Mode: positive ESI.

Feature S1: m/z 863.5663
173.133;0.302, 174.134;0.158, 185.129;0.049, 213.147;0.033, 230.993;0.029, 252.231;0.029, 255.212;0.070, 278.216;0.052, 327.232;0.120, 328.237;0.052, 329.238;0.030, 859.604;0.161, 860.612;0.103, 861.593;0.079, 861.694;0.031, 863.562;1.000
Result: Fragments with one fitting formula: 174.134 C6H16N5O+, 173.133 C13H17+. No formula scored well. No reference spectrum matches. Retention 10.8 min.

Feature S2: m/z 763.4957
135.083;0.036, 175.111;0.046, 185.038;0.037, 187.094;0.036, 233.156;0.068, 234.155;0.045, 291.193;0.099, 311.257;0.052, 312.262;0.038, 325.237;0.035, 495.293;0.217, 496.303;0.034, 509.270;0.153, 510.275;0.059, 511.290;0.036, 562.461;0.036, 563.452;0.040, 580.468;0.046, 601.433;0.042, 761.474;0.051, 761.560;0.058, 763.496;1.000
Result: No formula scored well. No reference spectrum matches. Retention 9.6 min.

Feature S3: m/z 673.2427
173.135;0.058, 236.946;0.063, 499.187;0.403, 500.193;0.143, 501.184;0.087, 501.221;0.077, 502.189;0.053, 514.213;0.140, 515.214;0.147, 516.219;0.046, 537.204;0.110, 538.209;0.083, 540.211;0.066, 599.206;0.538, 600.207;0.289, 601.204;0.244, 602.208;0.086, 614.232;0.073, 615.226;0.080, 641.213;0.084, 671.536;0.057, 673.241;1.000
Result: Losses from the precursor: CH4O to 641.213. No formula scored well. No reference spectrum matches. Retention 9.8 min.

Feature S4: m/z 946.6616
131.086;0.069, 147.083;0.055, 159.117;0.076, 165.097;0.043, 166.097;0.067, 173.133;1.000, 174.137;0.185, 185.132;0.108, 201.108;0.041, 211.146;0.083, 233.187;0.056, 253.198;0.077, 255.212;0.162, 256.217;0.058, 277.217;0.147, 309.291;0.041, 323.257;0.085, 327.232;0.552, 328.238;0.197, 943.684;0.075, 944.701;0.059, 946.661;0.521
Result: Fragments with one fitting formula: 173.133 C13H17+, 159.117 C12H15+, 131.086 C10H11+. No formula scored well. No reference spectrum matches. Retention 10.7 min.

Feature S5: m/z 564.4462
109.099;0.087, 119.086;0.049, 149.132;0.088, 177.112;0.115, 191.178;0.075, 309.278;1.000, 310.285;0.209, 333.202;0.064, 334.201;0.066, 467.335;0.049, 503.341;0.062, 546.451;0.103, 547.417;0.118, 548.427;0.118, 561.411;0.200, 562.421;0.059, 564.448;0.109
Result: Losses from the precursor: NH3 to 547.417. Ranked ion formulas (unconfirmed): C30H62NO8+ (score 0.64, explains 59%). The first would be C30H58O8 as [M+NH4]+. Under C30H62NO8+: assigned ions: 547.417 C30H59O8+, 309.278 C20H37O2+, 191.178 C14H23+, 149.132 C11H17+, 119.086 C9H11+. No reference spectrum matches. Retention 8.8 min.

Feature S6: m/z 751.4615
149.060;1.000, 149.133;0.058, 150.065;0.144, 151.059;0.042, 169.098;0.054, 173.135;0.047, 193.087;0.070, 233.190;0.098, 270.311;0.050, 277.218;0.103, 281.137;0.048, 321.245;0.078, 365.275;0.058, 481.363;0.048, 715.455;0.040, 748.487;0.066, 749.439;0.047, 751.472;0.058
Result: Ion formula probably C41H67O12+. A better scan would help confirm this. Retention 7.8 min.
Chance of each structure for C41H66O12 [M+H]+: CCCCCCCCc1ccc(OCCOCCOCCOCCOCCOCCOCCOCCOCCOCCOC(=O)c2ccccc2)cc1 (13%); other (87%)
Fragment ions: m/z 149.060 C9H9O2+; m/z 149.133 C11H17+; m/z 151.059 C5H11O5+; m/z 233.190 C16H25O+; m/z 281.137 C15H21O5+

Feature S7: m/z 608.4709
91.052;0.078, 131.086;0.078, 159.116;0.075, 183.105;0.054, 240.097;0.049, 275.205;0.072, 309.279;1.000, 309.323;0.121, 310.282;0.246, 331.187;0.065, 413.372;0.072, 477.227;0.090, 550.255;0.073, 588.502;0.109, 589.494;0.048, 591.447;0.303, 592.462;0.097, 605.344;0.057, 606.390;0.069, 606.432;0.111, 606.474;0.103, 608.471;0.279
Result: Fragments with one fitting formula: 159.116 C12H15+, 131.086 C10H11+. No formula scored well. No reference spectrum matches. Retention 8.7 min.

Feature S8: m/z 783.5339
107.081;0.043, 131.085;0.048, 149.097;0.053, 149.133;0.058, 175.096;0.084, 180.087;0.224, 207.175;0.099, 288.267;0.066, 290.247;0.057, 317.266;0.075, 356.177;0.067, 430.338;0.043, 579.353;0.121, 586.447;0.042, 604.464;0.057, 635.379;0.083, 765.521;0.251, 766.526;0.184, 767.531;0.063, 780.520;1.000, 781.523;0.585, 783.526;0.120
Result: Losses from the precursor: H2O to 765.521. Fragments with one fitting formula: 149.133 C11H17+, 149.097 C10H13O+. No formula scored well. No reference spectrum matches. Retention 9.2 min.

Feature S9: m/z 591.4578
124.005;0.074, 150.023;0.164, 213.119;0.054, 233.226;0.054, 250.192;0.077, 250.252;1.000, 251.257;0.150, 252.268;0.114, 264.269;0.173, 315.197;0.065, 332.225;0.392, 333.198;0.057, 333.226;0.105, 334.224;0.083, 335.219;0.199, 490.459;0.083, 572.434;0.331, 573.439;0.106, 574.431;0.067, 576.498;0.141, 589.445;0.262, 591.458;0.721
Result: A weak lead: HexCer 25:1;O2, C31H59NO8, [M+NH4]+. Retention 9.9 min.

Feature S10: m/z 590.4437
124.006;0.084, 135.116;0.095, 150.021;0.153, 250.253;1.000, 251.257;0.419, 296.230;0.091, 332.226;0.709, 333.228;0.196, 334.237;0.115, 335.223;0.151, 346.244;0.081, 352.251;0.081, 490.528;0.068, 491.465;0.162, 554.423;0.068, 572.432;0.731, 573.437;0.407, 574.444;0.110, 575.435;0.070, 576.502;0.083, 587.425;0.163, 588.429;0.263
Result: Ion formula probably C32H64NO6S+. Class: Fatty Acyls. Retention 10.0 min.
Chance of each structure for C32H63NO6S [M+H]+: CC(C)CCCCCCCCCC=CC(O)C(CS(=O)(=O)O)NC(=O)C(O)CCCCCCCCCCC(C)C (29%); CCCCCCCCCCCCC=CC(O)C(CS(=O)(=O)O)NC(=O)C(O)CCCCCCCCCCCCC (7%); other (64%)
Fragment ions: m/z 124.006 C2H6NO3S+; m/z 135.116 C10H15+; m/z 150.021 C4H8NO3S+; m/z 250.253 C17H32N+; m/z 332.226 C17H34NO3S+; m/z 335.223 C17H35O4S+; m/z 352.251 C17H38NO4S+; m/z 554.423 C32H60NO4S+ (2 H2O lost); m/z 572.432 C32H62NO5S+ (H2O lost)

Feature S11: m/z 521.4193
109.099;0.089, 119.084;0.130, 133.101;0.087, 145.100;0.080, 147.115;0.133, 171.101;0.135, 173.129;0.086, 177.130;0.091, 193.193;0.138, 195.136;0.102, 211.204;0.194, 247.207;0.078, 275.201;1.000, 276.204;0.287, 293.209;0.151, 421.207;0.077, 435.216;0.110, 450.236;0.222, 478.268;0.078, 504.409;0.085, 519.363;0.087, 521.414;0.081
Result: Fragments with one fitting formula: 133.101 C10H13+. No formula scored well. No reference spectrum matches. Retention 8.7 min.

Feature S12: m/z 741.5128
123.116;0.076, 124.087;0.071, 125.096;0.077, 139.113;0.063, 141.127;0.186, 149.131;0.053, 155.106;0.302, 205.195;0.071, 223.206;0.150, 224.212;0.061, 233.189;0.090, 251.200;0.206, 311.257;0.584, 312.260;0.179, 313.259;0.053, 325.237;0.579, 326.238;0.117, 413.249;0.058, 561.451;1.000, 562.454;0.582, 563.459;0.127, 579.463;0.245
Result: Losses from the precursor: C6H12O6 to 561.451. Ranked ion formulas (unconfirmed): C48H69O6+ (score 0.08, explains 89%). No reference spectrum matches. Retention 9.6 min.

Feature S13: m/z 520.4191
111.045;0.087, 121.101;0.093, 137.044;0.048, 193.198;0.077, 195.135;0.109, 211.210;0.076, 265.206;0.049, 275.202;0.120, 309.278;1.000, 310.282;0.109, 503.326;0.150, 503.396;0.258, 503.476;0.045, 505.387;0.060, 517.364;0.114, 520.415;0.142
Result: Fragments with one fitting formula: 121.101 C9H13+, 111.045 C6H7O2+. No formula scored well. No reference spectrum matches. Retention 8.8 min.

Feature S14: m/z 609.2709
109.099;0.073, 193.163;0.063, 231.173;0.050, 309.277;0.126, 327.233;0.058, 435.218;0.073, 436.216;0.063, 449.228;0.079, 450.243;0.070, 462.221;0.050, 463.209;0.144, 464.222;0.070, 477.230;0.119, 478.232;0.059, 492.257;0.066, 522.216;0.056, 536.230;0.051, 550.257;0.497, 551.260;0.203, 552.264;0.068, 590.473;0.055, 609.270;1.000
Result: Ion formula probably C35H37N4O6+. Retention 8.9 min.

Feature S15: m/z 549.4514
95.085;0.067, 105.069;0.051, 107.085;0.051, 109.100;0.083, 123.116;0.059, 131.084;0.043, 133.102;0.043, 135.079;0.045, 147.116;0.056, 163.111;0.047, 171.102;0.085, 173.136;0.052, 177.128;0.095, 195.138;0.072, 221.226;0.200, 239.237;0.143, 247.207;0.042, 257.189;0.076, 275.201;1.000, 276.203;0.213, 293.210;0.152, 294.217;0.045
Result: Ion formula probably C34H61O5+. Retention 9.5 min.
Fragment ions: m/z 95.085 C7H11+; m/z 105.069 C8H9+; m/z 107.085 C8H11+; m/z 109.100 C8H13+; m/z 123.116 C9H15+; m/z 133.102 C10H13+; m/z 147.116 C11H15+; m/z 163.111 C11H15O+; m/z 171.102 C9H15O3+; m/z 177.128 C12H17O+; m/z 195.138 C12H19O2+; m/z 221.226 C16H29+; m/z 239.237 C16H31O+; m/z 247.207 C17H27O+; m/z 257.189 C18H25O+; m/z 275.201 C18H27O2+; m/z 293.210 C18H29O3+

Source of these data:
Source: Cyanobacteria
Mass spectrometer: maXis
Study: Cyanobacteria Plate 32 33 34
Tags: cyanobacterial extracts
